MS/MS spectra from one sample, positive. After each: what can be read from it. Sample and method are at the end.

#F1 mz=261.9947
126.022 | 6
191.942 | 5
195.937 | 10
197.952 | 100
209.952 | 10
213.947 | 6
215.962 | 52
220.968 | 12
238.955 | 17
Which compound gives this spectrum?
Likely inorganic or metal-containing ion. tR 9.1 min.

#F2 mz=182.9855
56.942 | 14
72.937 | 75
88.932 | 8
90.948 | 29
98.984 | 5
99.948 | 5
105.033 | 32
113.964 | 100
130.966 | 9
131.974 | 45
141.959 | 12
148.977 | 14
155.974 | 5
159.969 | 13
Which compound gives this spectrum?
Likely inorganic or metal-containing ion. tR 8.7 min.

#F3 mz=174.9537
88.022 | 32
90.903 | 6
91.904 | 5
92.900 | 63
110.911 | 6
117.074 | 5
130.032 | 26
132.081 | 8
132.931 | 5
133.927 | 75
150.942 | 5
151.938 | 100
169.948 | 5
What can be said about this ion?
Likely inorganic or metal-containing ion. tR 9.2 min.

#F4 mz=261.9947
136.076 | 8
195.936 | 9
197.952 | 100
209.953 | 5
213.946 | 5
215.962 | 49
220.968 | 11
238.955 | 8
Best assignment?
Likely inorganic or metal-containing ion. tR 8.8 min.

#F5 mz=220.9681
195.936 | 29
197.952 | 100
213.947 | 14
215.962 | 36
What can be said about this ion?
Likely inorganic or metal-containing ion. tR 8.9 min.

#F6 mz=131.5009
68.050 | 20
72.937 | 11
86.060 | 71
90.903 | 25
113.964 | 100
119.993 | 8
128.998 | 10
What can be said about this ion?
No confident match or formula. tR 9.1 min.

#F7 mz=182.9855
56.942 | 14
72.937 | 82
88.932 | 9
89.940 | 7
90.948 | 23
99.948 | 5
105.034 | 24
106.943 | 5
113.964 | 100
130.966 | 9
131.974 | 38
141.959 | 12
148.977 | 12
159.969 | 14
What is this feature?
Likely inorganic or metal-containing ion. tR 9.2 min.

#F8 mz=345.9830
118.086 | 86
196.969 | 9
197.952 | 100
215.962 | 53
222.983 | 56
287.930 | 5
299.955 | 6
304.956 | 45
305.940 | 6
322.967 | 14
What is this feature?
Likely inorganic or metal-containing ion. tR 9.0 min.

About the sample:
Organism: Mus musculus
Study design: Study of how hypoxia-inducible factor 1 mediated protection against oxygen-induced retinopathy in newborn mice involves serine and 1-carbon metabolism. Untargeted metabolite profiling compares mice given a hypoxia mimetic with controls, in plasma and retina.
Preparation in this study: Untargeted LC-MS/MS in positive mode with inclusion-list MS2; plasma and retina extracts from newborn mice.
Method: positive mode LC-MS/MS
Title: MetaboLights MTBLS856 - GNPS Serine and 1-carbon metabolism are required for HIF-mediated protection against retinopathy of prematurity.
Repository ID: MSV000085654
